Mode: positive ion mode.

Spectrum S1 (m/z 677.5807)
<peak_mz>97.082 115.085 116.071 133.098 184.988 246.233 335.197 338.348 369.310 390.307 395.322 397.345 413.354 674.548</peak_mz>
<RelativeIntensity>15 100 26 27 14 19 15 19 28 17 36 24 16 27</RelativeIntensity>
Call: Small ions: 116.071 C5H10NO2+, 115.085 C5H11N2O+. Formula: undetermined. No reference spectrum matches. RT 8.3 min.

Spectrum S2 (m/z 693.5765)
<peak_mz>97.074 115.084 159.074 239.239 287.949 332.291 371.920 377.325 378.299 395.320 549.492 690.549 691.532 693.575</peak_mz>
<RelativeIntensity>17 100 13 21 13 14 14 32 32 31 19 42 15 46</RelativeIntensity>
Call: Formula: undetermined. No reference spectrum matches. RT 7.6 min.

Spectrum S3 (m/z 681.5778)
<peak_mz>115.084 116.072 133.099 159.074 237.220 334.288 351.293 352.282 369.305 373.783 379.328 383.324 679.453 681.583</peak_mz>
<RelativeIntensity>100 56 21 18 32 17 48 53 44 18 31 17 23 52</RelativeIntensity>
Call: Best ion formula, uncertain: C40H77N2O6+. RT 8.9 min.

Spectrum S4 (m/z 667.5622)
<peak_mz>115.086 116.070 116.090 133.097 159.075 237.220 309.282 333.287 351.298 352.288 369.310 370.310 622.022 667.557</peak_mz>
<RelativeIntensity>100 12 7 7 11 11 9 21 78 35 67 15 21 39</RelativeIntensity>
<assignment>"C5H11N2O+" "C5H10NO2+" "" "C5H13N2O2+" "C6H11N2O3+" "C16H29O+" "" "" "C21H39N2O2+" "" "C21H41N2O3+" "" "" "C39H75N2O6+ (precursor)"</assignment>
Call: Ion C39H75N2O6+, likely [M+H]+ of C39H74N2O6; structure open. Class: Carboxylic acids and derivatives. Estimated probability 0.83. RT 8.4 min.

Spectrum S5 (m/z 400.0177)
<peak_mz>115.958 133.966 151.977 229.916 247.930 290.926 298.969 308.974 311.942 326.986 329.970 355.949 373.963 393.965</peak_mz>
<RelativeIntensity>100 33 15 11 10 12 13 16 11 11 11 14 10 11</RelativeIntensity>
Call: Reads as inorganic or metal-containing ion. A better scan would help confirm this. Estimated probability 0.65. RT 12.7 min.

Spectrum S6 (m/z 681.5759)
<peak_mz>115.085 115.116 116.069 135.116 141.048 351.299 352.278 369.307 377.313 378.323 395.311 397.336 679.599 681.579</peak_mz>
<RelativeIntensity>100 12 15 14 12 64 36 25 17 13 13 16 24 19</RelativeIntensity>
<assignment>"C5H11N2O+" "" "" "C10H15+" "" "C21H39N2O2+" "" "" "" "C20H44NO5+" "C19H43N2O6+" "" "" "C40H77N2O6+ (precursor)"</assignment>
Call: Ion C40H77N2O6+, likely [M+H]+ of C40H76N2O6; structure open. Estimated probability 0.74. RT 8.4 min.
Ranked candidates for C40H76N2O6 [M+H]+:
  CCCCCCCCCCCCCC(CC(=O)NC(CCCN)C(=O)O)OC(=O)C(O)CCCCCCCCC1CC1CCCCCC: 0.38
  CCCCCCCCCCCCCC(CC(=O)NC(CCCN)C(=O)O)OC(=O)CC(O)CCCCCCCC1CC1CCCCCC: 0.20
  none of these: 0.42

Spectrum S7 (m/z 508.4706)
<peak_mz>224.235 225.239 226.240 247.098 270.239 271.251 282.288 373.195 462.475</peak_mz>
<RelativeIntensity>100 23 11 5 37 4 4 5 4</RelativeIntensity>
<assignment>"C15H30N+" "" "" "" "" "" "" "" ""</assignment>
Call: Best ion formula, uncertain: C32H62NO3+. This ion alone may not settle the call. Estimated probability 0.67. RT 9.5 min.

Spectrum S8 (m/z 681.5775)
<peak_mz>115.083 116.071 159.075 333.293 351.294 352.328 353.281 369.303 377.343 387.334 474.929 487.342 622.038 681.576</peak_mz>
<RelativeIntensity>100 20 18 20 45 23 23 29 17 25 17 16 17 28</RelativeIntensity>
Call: Ion C40H77N2O6+, likely [M+H]+ of C40H76N2O6; structure open. RT 10.0 min.

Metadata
MS platform: maXis
This injection: run type: blank; method: reverse phase C18, ESI positive, maXis Q-TOF
Dataset: IIN - Fungus-growing T. septentrionalis Gardens Extracts LC-MS/MS
Keywords: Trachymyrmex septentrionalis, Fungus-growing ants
